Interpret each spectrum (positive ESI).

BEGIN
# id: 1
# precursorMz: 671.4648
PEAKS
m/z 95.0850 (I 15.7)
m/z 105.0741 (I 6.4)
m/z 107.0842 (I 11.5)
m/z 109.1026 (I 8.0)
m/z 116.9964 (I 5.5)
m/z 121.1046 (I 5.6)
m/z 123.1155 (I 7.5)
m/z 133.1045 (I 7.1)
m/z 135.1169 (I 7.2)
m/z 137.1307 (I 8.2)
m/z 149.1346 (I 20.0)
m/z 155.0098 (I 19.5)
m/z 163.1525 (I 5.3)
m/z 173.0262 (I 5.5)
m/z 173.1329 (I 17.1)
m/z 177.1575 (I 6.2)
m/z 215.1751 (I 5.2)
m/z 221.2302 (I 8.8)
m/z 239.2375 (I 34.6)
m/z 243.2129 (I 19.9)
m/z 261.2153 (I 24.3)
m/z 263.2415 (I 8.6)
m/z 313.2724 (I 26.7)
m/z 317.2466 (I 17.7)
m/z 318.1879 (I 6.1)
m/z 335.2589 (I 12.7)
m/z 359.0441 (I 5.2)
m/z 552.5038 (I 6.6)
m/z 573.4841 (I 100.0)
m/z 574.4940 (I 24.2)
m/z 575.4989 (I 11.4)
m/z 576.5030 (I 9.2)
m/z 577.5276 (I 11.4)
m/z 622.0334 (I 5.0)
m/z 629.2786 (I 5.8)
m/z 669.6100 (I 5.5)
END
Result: Fragments with one fitting formula: 173.1329 C13H17+, 135.1169 C10H15+, 95.0850 C7H11+. RT = 470 s

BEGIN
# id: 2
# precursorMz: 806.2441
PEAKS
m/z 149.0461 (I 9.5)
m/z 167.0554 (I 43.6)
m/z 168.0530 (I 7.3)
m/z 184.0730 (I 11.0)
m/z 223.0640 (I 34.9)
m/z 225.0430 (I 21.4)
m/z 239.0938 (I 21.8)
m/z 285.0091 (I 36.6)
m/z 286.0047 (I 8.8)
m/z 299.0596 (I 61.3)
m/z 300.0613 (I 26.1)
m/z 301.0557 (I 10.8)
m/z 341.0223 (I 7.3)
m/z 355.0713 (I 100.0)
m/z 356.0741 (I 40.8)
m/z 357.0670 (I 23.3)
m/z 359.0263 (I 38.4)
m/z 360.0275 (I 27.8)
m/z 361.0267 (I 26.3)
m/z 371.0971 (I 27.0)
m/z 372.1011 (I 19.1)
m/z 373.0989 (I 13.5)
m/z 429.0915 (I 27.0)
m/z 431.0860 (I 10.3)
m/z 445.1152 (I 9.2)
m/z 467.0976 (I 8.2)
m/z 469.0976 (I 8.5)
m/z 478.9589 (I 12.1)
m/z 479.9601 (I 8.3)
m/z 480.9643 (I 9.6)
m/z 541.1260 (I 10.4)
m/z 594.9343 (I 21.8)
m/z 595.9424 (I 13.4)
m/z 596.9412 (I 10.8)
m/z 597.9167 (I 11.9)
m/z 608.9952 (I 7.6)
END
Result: Reads as siloxane background ion. (p = 0.95). RT = 541 s

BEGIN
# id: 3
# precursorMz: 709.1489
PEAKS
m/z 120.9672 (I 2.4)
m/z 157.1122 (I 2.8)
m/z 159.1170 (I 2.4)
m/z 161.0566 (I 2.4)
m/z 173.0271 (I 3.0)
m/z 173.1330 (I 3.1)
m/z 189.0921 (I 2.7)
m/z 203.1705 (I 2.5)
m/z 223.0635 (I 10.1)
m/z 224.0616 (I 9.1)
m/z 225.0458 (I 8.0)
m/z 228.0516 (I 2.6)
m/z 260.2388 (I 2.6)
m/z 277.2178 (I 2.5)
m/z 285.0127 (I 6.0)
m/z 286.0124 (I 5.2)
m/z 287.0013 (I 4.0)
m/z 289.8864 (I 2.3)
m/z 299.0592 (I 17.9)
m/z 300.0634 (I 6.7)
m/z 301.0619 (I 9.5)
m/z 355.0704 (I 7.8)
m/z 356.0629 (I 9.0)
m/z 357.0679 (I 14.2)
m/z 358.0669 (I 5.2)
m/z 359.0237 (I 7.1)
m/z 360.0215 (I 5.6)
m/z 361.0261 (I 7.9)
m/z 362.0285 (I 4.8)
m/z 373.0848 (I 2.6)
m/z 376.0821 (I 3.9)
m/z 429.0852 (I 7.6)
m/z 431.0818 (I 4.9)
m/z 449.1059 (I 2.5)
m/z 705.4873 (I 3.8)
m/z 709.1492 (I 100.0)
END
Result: Fragments with one fitting formula: 173.1330 C13H17+, 159.1170 C12H15+. RT = 478 s

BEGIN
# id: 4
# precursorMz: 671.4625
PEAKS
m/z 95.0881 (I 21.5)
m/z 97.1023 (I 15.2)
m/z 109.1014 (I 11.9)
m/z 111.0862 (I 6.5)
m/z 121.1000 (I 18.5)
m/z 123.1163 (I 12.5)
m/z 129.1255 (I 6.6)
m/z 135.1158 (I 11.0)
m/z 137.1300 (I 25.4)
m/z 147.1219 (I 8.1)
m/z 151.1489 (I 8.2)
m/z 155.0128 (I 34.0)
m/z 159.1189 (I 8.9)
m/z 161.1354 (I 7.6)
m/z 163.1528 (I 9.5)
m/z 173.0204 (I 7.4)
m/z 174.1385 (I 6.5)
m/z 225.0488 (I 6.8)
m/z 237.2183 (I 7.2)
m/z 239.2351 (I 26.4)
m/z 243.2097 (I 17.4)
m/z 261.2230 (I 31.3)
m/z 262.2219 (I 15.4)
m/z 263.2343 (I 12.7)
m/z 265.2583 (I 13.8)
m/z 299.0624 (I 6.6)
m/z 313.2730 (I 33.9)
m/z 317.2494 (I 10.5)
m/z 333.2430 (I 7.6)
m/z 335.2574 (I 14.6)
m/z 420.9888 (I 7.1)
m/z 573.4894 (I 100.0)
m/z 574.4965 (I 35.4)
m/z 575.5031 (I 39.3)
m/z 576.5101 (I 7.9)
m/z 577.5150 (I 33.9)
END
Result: C37H68O8P+; most likely C37H67O8P as [M+H]+. No structure assigned. A better scan would help confirm this. (p = 0.84). RT = 499 s.
Peaks:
  109.1014 C8H13+
  123.1163 C9H15+
  135.1158 C10H15+
  151.1489 C11H19+
  173.0204 C3H10O6P+
  243.2097 C18H27+
  313.2730 C19H37O3+
  333.2430 C21H33O3+
  335.2574 C21H35O3+
  573.4894 C37H65O4+ (H3PO4 lost)
  574.4965 C37H66O4+•
  575.5031 C37H67O4+ (HO4P lost)

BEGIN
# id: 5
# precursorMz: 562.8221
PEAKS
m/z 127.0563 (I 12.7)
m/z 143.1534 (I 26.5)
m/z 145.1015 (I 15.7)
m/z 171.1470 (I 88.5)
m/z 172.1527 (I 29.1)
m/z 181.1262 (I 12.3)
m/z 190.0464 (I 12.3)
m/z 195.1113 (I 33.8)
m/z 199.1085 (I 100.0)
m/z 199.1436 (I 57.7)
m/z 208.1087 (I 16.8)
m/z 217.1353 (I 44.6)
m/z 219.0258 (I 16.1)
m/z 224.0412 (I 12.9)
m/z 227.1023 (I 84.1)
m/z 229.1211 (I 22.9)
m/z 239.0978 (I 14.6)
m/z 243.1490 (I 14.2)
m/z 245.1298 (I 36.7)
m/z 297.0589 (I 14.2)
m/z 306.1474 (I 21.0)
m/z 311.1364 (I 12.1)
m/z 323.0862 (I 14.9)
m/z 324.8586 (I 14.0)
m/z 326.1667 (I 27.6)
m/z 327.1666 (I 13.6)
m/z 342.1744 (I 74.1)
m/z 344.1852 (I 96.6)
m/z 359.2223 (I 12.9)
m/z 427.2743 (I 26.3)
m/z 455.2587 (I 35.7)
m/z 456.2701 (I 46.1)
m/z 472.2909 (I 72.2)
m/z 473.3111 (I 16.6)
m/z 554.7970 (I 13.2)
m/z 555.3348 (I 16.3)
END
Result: Fragments with one fitting formula: 145.1015 C11H13+, 143.1534 C8H19N2+. RT = 229 s

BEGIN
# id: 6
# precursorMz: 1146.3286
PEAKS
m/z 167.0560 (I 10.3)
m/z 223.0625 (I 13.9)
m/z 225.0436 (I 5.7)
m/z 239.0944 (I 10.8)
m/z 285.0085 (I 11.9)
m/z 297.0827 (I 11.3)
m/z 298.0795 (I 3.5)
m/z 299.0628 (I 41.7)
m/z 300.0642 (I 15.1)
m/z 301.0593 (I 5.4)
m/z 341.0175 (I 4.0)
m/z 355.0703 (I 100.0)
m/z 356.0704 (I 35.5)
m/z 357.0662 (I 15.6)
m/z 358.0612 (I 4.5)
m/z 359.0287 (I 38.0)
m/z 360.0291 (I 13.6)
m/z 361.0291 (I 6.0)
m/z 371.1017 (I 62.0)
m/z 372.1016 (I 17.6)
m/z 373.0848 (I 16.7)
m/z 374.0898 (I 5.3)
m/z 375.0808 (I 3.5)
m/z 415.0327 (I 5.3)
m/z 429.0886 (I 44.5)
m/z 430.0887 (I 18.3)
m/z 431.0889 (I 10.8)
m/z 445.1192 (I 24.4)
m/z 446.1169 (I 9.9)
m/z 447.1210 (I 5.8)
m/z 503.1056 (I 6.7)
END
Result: Reads as siloxane background ion. (p = 0.95). RT = 729 s

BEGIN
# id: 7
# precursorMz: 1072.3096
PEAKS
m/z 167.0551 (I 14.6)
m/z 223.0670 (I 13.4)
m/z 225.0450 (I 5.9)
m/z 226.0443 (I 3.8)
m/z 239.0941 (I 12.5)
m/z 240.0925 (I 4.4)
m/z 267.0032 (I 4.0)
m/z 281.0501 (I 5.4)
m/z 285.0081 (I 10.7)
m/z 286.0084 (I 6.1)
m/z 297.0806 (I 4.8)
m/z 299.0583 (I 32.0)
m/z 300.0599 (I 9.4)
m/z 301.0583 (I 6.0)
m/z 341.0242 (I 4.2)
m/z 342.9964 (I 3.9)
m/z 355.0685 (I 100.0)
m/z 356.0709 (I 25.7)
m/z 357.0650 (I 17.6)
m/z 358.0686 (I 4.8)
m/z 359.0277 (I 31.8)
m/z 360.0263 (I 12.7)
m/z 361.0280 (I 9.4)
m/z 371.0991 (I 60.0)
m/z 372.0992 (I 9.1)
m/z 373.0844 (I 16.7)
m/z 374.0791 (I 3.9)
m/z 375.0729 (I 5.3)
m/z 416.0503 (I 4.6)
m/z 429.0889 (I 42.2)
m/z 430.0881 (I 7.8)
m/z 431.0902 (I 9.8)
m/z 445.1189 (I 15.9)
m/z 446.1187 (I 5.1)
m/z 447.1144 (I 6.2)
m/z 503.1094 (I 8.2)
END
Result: Reads as siloxane background ion. (p = 0.95). RT = 673 s

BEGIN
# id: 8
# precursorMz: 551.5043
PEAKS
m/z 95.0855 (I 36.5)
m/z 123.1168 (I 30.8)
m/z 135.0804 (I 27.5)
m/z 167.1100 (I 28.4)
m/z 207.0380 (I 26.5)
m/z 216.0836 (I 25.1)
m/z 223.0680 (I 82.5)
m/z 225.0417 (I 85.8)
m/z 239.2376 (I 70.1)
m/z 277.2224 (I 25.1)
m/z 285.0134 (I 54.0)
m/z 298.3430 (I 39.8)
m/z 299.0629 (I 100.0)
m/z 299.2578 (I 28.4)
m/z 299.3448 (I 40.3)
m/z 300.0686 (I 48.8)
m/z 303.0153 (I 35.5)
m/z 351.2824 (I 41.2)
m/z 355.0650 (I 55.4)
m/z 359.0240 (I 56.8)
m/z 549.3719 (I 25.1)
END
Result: Best ion formula, uncertain: C35H67O4+. A better scan would help confirm this. RT = 481 s

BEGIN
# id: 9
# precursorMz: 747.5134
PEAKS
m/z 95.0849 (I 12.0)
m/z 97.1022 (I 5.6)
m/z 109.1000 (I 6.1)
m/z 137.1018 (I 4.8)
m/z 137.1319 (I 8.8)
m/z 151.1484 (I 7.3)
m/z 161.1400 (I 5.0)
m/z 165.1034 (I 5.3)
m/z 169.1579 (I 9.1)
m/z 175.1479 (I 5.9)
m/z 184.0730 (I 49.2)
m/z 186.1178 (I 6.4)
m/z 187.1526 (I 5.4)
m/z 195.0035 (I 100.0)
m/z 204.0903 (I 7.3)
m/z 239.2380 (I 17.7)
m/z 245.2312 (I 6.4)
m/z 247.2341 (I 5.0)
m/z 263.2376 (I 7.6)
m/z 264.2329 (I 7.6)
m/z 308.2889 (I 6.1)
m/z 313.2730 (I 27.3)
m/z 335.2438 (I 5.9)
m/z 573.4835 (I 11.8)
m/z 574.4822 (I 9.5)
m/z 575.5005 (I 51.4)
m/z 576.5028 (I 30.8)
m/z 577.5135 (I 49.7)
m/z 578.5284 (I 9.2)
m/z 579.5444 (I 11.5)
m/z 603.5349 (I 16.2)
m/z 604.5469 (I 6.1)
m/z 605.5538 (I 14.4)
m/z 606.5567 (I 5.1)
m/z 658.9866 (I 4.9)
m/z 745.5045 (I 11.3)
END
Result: Ranked ion formulas (unconfirmed): C42H71N2O9+, score 0.14. Fragments with one fitting formula: 151.1484 C11H19+, 137.1319 C10H17+, 95.0849 C7H11+. RT = 444 s

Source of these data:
Instrument: maXis
Method: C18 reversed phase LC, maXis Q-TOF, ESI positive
Run type: blank
Title: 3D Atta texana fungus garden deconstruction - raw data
